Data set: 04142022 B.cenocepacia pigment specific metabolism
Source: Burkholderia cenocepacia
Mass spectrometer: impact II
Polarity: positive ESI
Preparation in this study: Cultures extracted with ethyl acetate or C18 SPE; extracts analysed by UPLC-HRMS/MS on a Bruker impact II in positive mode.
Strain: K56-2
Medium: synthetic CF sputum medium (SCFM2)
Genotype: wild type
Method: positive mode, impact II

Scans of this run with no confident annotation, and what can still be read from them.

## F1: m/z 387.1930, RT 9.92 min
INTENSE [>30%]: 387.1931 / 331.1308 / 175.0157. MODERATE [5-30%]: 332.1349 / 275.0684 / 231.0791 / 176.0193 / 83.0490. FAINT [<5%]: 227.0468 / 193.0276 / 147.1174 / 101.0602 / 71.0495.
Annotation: Best ion formula, uncertain: C19H32O6P+.
Annotated peaks: 83.0490 C5H7O+; 101.0602 C5H9O2+; 147.1174 C11H15+; 175.0157 C6H8O4P+; 227.0468 C10H12O4P+ loss of C9H20O2; 231.0791 C10H16O4P+ loss of C9H16O2; 275.0684 C11H16O6P+ loss of C8H16; 331.1308 C15H24O6P+ loss of C4H8; 387.1931 C19H32O6P+ precursor
Candidates for C19H31O6P [M+H]+, with the chance of each: CC(C)(C)c1ccc(OP2(=O)OCC(CO)(CO)CO2)c(C(C)(C)C)c1 (in silico), p=18%; none of these, p=82%

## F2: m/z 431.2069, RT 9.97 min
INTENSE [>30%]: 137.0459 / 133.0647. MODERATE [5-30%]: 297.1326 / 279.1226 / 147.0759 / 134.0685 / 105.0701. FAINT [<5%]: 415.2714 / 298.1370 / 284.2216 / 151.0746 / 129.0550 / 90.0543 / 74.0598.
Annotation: C24H31O7+; most likely C24H30O7 as [M+H]+. No structure assigned. Likely class: Benzene and substituted derivatives.
Annotated peaks: 105.0701 C8H9+; 133.0647 C9H9O+; 279.1226 C15H19O5+ loss of C9H12O2; 297.1326 C15H21O6+ loss of C9H10O

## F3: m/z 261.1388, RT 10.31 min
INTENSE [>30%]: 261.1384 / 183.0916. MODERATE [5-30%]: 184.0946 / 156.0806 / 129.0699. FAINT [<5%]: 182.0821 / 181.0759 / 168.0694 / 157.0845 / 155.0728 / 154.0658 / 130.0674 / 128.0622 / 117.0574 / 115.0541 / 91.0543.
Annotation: [M+H]+ of C18H16N2; a weak lead is 2,5-dibenzylpyrazine, c1ccc(Cc2cnc(Cc3ccccc3)cn2)cc1 or something close to it.
Annotated peaks: 129.0699 C10H9+ loss of C8H8N2; 156.0806 C11H10N+ loss of C7H7N; 183.0916 C12H11N2+ loss of C6H6; 261.1384 C18H17N2+ precursor
Candidates for C18H16N2 [M+H]+, with the chance of each: 2,5-dibenzylpyrazine, c1ccc(Cc2cnc(Cc3ccccc3)cn2)cc1, p=37%; 4,6-dibenzylpyrimidine, c1ccc(Cc2cc(Cc3ccccc3)ncn2)cc1, p=4%; none of these, p=59%

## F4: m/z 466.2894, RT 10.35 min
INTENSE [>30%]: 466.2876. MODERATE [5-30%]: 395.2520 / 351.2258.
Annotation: C22H41N3NaO6+; most likely C22H41N3O6 as [M+Na]+. No structure assigned. A better scan would help confirm this.
Annotated peaks: 351.2258 C17H32N2NaO4+ loss of C5H9NO2; 395.2520 C19H36N2NaO5+ loss of C3H5NO; 466.2876 C22H41N3NaO6+ precursor

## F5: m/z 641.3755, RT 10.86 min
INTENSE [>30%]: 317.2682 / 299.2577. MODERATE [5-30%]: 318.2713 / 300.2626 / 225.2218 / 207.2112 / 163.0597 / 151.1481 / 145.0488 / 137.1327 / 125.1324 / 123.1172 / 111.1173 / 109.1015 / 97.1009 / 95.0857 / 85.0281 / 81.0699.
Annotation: Best ion formula, uncertain: C30H57O14+.
Annotated peaks: 81.0699 C6H9+; 85.0281 C4H5O2+; 95.0857 C7H11+; 97.1009 C7H13+; 109.1015 C8H13+; 111.1173 C8H15+; 123.1172 C9H15+; 125.1324 C9H17+; 137.1327 C10H17+; 145.0488 C6H9O4+; 151.1481 C11H19+; 163.0597 C6H11O5+; 207.2112 C15H27+; 225.2218 C15H29O+; 299.2577 C18H35O3+; 317.2682 C18H37O4+

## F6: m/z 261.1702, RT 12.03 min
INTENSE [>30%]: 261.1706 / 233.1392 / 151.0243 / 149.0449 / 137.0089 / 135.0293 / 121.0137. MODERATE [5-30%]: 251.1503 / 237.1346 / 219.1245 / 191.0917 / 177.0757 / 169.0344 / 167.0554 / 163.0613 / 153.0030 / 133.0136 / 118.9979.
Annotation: Neutral losses: C2H4 to 233.1392. Fragments with one fitting formula: 149.0449 C5H9O5+. Formula: undetermined. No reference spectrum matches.

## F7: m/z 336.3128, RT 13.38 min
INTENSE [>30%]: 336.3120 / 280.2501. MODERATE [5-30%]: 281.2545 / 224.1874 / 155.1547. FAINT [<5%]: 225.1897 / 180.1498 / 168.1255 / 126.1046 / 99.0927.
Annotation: Tentatively 2-N,2-N,4-N,4-N-tetrabutyl-1,3,5-triazine-2,4-diamine, CCCCN(CCCC)c1ncnc(N(CCCC)CCCC)n1 (C19H37N5, [M+H]+).
Annotated peaks: 99.0927 C5H11N2+; 155.1547 C9H19N2+ loss of C10H19N3; 180.1498 C10H18N3+ loss of C9H20N2; 224.1874 C11H22N5+ loss of C8H16; 280.2501 C15H30N5+ loss of C4H8; 336.3120 C19H38N5+ precursor
Candidates for C19H37N5 [M+H]+, with the chance of each: 2-N,2-N,4-N,4-N-tetrabutyl-1,3,5-triazine-2,4-diamine, CCCCN(CCCC)c1ncnc(N(CCCC)CCCC)n1, p=60%; CC(C)CN(CC(C)C)c1ncnc(N(CC(C)C)CC(C)C)n1 (in silico), p=3%; none of these, p=37%

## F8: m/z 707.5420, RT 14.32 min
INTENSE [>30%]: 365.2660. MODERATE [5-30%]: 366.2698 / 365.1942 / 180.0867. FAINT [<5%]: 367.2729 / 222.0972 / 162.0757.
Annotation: Best ion formula, uncertain: C40H76NaO8+.
Annotated peaks: 365.1942 C18H30NaO6+; 365.2660 C20H38NaO4+
